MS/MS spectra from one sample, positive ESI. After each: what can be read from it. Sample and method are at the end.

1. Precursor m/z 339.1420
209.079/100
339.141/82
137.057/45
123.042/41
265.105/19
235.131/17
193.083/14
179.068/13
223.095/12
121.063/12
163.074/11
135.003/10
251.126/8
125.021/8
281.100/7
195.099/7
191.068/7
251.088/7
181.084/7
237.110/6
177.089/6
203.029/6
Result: Likely formula C15H24O7 ([M+Na]+, ion C15H24NaO7+). tR 13.0 min.
Peak assignments: 121.063 C6H10NaO+ | 125.021 C4H6NaO3+ | 137.057 C6H10NaO2+ | 163.074 C8H12NaO2+ (loss of C7H12O5) | 177.089 C9H14NaO2+ (loss of C6H10O5) | 179.068 C8H12NaO3+ (loss of C7H12O4) | 181.084 C8H14NaO3+ (loss of C7H10O4) | 191.068 C9H12NaO3+ (loss of C6H12O4) | 193.083 C9H14NaO3+ (loss of C6H10O4) | 195.099 C9H16NaO3+ (loss of C6H8O4) | 209.079 C9H14NaO4+ (loss of C6H10O3) | 223.095 C10H16NaO4+ (loss of C5H8O3) | 235.131 C12H20NaO3+ (loss of C3H4O4) | 237.110 C11H18NaO4+ (loss of C4H6O3) | 251.126 C12H20NaO4+ (loss of C3H4O3) | 265.105 C12H18NaO5+ (loss of C3H6O2) | 281.100 C12H18NaO6+ (loss of C3H6O) | 339.141 C15H24NaO7+ precursor

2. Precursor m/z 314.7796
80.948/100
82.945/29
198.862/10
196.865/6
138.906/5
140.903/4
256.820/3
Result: Likely inorganic or metal-containing ion. tR 0.7 min.

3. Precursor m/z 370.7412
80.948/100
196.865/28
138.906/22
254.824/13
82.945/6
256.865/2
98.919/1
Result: Likely inorganic or metal-containing ion. tR 0.7 min.

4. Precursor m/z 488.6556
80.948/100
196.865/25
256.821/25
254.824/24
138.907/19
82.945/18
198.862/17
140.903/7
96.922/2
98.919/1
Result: Likely inorganic or metal-containing ion. tR 0.7 min.

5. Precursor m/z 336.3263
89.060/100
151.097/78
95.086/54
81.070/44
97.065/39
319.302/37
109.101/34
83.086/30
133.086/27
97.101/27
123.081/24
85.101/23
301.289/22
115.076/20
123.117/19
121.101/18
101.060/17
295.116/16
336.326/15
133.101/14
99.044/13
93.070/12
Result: Best ion formula, uncertain: C22H42NO+. tR 10.9 min.
Peak assignments: 81.070 C6H9+ | 83.086 C6H11+ | 85.101 C6H13+ | 93.070 C7H9+ | 95.086 C7H11+ | 97.065 C6H9O+ | 97.101 C7H13+ | 109.101 C8H13+ | 121.101 C9H13+ | 123.117 C9H15+ | 133.101 C10H13+ | 301.289 C22H37+ (loss of H2O + NH3) | 336.326 C22H42NO+ precursor

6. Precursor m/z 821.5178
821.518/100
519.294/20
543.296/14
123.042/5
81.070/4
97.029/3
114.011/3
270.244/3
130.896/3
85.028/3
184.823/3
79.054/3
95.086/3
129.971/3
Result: Fragments with one fitting formula: 97.029 C5H5O2+, 95.086 C7H11+, 85.028 C4H5O2+, 81.070 C6H9+, 79.054 C6H7+. Formula: undetermined. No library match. tR 12.2 min.

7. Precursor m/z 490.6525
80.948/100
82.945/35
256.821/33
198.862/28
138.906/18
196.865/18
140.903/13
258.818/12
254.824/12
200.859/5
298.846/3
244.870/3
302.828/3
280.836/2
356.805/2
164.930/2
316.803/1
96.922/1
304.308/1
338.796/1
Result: Likely inorganic or metal-containing ion. tR 0.7 min.

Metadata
Organism listed for the study: Coral
Acquired on: Q Exactive
Dataset: Coral Organelles
Keywords: Coral, non-targted metabolomics
MassIVE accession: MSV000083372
